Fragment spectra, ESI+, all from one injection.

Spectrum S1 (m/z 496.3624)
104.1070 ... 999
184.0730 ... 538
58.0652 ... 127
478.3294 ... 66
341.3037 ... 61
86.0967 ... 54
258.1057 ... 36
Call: Fragments with one fitting formula: 104.1070 C5H14NO+, 86.0967 C5H12N+, 58.0652 C3H8N+. Commonly read as 104.1070 (choline), though other structures fit.

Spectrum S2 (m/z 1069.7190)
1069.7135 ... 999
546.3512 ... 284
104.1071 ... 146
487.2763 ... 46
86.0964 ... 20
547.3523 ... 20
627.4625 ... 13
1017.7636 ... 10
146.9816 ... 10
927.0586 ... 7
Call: Ion formula C52H108N2NaO14P2+; adduct and structure open.

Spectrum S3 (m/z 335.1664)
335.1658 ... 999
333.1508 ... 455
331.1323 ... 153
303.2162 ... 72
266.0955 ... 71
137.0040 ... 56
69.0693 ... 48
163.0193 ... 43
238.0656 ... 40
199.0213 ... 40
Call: Fragments with one fitting formula: 69.0693 C5H9+.

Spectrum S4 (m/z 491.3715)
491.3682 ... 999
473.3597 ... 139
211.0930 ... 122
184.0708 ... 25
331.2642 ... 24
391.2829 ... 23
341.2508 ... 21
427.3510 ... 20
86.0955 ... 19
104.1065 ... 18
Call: Losses from the precursor: H2O to 473.3597. Fragments with one fitting formula: 104.1065 C5H14NO+.

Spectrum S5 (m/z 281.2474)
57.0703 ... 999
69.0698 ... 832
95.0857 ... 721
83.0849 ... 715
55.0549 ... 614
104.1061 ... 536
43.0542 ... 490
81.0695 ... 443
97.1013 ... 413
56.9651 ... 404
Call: Fragments with one fitting formula: 97.1013 C7H13+, 95.0857 C7H11+, 83.0849 C6H11+, 81.0695 C6H9+, 69.0698 C5H9+, 57.0703 C4H9+, 43.0542 C3H7+.

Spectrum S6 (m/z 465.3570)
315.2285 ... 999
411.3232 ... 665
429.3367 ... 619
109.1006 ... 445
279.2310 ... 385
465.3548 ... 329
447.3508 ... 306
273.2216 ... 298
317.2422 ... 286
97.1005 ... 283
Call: Ion formula C28H49O5+; adduct and structure open.

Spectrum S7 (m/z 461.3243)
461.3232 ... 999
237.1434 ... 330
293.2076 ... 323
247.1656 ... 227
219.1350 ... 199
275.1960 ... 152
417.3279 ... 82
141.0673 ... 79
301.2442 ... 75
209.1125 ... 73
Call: No confident match or formula.

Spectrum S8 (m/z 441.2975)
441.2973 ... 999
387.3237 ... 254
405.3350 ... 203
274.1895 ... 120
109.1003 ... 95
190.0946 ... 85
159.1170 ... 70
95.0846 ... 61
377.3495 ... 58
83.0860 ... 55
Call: Fragments with one fitting formula: 159.1170 C12H15+, 109.1003 C8H13+, 95.0846 C7H11+, 83.0860 C6H11+.

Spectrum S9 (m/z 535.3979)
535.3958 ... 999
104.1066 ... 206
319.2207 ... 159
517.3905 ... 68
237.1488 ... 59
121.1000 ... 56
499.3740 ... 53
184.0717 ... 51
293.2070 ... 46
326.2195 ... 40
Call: Fragments with one fitting formula: 104.1066 C5H14NO+. Commonly read as 104.1066 (choline), though other structures fit.

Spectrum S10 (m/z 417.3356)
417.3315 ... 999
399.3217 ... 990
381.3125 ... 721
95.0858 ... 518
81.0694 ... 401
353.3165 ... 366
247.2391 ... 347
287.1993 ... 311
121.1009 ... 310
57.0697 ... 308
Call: Losses from the precursor: 2 H2O to 381.3125. Fragments with one fitting formula: 121.1009 C9H13+, 95.0858 C7H11+, 81.0694 C6H9+, 57.0697 C4H9+.

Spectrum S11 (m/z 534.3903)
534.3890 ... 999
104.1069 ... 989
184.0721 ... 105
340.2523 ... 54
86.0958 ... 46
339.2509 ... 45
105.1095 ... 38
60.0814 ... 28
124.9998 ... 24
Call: Likely the lipid LPC O-20:2 (C28H56NO6P, [M+H]+).
Peaks: 534.3890 = C28H57NO6P+ (precursor); 184.0721 = C5H15NO4P+; 104.1069 = C5H14NO+; 86.0958 = C5H12N+

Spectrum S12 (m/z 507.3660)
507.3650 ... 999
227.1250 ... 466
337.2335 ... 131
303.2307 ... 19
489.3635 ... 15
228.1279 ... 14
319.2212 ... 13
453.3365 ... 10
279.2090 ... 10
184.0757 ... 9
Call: Best ion formula, uncertain: C28H52NaO6+.
Peaks: 507.3650 = C28H52NaO6+ (precursor); 337.2335 = C18H34NaO4+ loss of C10H18O2; 227.1250 = C10H20NaO4+

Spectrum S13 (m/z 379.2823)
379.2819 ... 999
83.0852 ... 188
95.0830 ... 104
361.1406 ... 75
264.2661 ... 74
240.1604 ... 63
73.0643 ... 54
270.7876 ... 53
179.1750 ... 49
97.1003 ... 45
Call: Fragments with one fitting formula: 97.1003 C7H13+, 83.0852 C6H11+.

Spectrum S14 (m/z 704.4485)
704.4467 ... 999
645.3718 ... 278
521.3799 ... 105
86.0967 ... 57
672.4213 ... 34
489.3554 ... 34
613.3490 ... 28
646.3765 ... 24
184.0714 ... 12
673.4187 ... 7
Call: Losses from the precursor: CH4O to 672.4213, C3H9N to 645.3718. Fragments with one fitting formula: 86.0967 C5H12N+.

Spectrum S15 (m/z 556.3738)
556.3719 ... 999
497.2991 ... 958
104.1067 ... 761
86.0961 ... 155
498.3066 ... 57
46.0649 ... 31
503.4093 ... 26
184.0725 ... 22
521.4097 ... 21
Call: Likely the lipid LPC O-20:2 (C28H56NO6P, [M+Na]+).
Peaks: 556.3719 = C28H56NNaO6P+ (precursor); 497.2991 = C25H47NaO6P+ loss of C3H9N; 104.1067 = C5H14NO+; 86.0961 = C5H12N+

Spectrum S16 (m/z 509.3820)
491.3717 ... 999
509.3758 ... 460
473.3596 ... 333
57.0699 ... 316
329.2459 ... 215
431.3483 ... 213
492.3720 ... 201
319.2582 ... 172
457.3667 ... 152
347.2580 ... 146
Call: Best ion formula, uncertain: C30H53O6+.
Peaks: 491.3717 = C30H51O5+ loss of H2O; 473.3596 = C30H49O4+ loss of 2 H2O; 347.2580 = C22H35O3+ loss of C8H18O3; 57.0699 = C4H9+

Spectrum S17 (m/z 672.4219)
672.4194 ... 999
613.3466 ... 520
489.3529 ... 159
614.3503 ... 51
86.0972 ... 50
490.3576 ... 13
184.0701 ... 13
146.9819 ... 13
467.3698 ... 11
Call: Best ion formula, uncertain: C33H64NNaO9P+.
Peaks: 672.4194 = C33H64NNaO9P+ (precursor); 613.3466 = C30H55NaO9P+ loss of C3H9N; 489.3529 = C28H50NaO5+ loss of C5H14NO4P; 86.0972 = C5H12N+

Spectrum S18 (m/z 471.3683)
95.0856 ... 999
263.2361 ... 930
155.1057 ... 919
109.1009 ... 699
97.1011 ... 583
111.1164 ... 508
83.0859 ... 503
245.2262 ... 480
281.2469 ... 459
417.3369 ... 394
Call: Best ion formula, uncertain: C27H51O6+.
Peaks: 417.3369 = C27H45O3+ loss of 3 H2O; 281.2469 = C18H33O2+ loss of C9H18O4; 263.2361 = C18H31O+; 245.2262 = C18H29+; 155.1057 = C9H15O2+; 111.1164 = C8H15+; 109.1009 = C8H13+; 97.1011 = C7H13+; 95.0856 = C7H11+; 83.0859 = C6H11+

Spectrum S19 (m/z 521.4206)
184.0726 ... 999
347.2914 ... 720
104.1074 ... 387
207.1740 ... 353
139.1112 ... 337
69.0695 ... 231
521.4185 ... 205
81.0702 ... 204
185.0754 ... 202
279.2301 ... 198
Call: Fragments with one fitting formula: 139.1112 C9H15O+, 104.1074 C5H14NO+, 81.0702 C6H9+, 69.0695 C5H9+. Commonly read as 104.1074 (choline), though other structures fit.

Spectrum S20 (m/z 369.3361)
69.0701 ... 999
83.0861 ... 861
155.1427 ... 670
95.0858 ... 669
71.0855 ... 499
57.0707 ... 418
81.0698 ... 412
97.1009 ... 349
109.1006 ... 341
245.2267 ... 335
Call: Likely formula C23H44O3 ([M+H]+, ion C23H45O3+).
Peaks: 155.1427 = C10H19O+; 109.1006 = C8H13+; 97.1009 = C7H13+; 95.0858 = C7H11+; 83.0861 = C6H11+; 81.0698 = C6H9+; 71.0855 = C5H11+; 69.0701 = C5H9+; 57.0707 = C4H9+

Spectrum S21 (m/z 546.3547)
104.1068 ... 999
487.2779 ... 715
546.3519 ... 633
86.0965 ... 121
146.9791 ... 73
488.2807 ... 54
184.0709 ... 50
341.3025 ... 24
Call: Likely formula C26H54NO7P ([M+Na]+, ion C26H54NNaO7P+). Likely class: Glycerophospholipids.
Peaks: 546.3519 = C26H54NNaO7P+ (precursor); 487.2779 = C23H45NaO7P+ loss of C3H9N; 104.1068 = C5H14NO+; 86.0965 = C5H12N+

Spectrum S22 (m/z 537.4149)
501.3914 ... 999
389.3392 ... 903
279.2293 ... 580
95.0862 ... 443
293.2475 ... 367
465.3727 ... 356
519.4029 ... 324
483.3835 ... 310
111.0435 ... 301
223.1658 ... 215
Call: Likely formula C32H56O6 ([M+H]+, ion C32H57O6+).
Peaks: 519.4029 = C32H55O5+ loss of H2O; 501.3914 = C32H53O4+ loss of 2 H2O; 483.3835 = C32H51O3+ loss of 3 H2O; 465.3727 = C32H49O2+ loss of H8O4; 389.3392 = C26H45O2+ loss of C6H12O4; 293.2475 = C19H33O2+; 111.0435 = C6H7O2+; 95.0862 = C7H11+

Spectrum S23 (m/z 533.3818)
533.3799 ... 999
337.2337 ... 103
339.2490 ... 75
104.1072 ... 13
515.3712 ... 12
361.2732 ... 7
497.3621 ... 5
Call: Losses from the precursor: H2O to 515.3712. Fragments with one fitting formula: 104.1072 C5H14NO+.

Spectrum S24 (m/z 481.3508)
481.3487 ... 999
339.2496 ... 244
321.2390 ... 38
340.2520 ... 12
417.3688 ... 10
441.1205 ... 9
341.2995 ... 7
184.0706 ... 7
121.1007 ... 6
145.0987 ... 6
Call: Ranked ion formulas (unconfirmed): C26H50NaO6+ (74% of fragment height).

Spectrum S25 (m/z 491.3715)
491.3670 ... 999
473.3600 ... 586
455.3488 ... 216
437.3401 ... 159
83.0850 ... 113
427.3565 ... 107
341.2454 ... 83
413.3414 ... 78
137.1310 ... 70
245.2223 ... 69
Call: Losses from the precursor: H2O to 473.3600, 2 H2O to 455.3488, 3 H2O to 437.3401. Fragments with one fitting formula: 83.0850 C6H11+.

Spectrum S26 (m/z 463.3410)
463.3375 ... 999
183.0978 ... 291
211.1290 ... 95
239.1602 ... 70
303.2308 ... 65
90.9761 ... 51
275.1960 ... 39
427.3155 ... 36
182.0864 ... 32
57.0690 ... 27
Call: Not annotated.

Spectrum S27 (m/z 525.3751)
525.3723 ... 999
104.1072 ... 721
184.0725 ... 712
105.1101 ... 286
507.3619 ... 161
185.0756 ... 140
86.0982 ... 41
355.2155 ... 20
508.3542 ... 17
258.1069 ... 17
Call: Losses from the precursor: H2O to 507.3619. Fragments with one fitting formula: 104.1072 C5H14NO+. Commonly read as 104.1072 (choline), though other structures fit.

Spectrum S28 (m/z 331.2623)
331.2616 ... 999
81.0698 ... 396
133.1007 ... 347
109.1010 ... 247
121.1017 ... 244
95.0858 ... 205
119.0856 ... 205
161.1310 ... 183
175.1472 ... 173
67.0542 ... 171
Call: Tentatively the lipid FA 22:4;O (C22H36O3, [M+H-H2O]+).
Peaks: 331.2616 = C22H35O2+ (precursor); 175.1472 = C13H19+ loss of C9H16O2; 133.1007 = C10H13+ loss of C12H22O2; 121.1017 = C9H13+; 119.0856 = C9H11+; 109.1010 = C8H13+; 95.0858 = C7H11+; 81.0698 = C6H9+; 67.0542 = C5H7+

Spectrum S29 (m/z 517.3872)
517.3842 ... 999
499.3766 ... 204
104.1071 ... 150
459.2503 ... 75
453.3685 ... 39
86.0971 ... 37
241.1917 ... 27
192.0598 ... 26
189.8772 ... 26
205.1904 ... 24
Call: Losses from the precursor: H2O to 499.3766. Fragments with one fitting formula: 104.1071 C5H14NO+. Commonly read as 104.1071 (choline), though other structures fit.

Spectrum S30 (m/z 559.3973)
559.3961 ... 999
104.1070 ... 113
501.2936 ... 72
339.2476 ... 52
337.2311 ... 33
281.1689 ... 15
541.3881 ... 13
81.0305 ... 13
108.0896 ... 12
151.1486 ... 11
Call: Fragments with one fitting formula: 104.1070 C5H14NO+. Commonly read as 104.1070 (choline), though other structures fit.

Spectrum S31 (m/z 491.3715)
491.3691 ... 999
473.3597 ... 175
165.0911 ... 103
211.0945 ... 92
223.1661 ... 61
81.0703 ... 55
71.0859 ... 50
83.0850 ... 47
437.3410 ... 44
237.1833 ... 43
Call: Best ion formula, uncertain: C30H51O5+.
Peaks: 491.3691 = C30H51O5+ (precursor); 473.3597 = C30H49O4+ loss of H2O; 437.3410 = C30H45O2+ loss of 3 H2O; 165.0911 = C10H13O2+; 83.0850 = C6H11+; 81.0703 = C6H9+; 71.0859 = C5H11+

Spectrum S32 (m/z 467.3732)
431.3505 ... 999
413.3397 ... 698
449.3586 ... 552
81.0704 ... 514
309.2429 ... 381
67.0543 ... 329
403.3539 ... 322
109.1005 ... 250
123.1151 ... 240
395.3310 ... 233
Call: Best ion formula, uncertain: C28H51O5+.
Peaks: 431.3505 = C28H47O3+ loss of 2 H2O; 413.3397 = C28H45O2+ loss of 3 H2O; 395.3310 = C28H43O+ loss of H8O4; 309.2429 = C19H33O3+ loss of C9H18O2; 109.1005 = C8H13+; 81.0704 = C6H9+; 67.0543 = C5H7+

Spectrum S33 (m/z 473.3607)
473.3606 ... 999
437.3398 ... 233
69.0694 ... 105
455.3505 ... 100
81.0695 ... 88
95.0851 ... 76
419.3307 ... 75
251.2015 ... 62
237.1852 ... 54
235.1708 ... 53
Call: Losses from the precursor: H2O to 455.3505, 2 H2O to 437.3398. Fragments with one fitting formula: 95.0851 C7H11+, 81.0695 C6H9+, 69.0694 C5H9+. Ranked ion formulas (unconfirmed): C28H50NaO4+ (68% of fragment height).

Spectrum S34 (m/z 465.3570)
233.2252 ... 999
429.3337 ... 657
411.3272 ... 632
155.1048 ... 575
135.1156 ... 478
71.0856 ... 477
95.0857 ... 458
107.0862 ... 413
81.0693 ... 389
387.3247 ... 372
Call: Losses from the precursor: 2 H2O to 429.3337. Fragments with one fitting formula: 95.0857 C7H11+, 81.0693 C6H9+, 71.0856 C5H11+.

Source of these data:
Source: Homo sapiens
Mass spectrometer: 6545 Q-TOF LC/MS
Study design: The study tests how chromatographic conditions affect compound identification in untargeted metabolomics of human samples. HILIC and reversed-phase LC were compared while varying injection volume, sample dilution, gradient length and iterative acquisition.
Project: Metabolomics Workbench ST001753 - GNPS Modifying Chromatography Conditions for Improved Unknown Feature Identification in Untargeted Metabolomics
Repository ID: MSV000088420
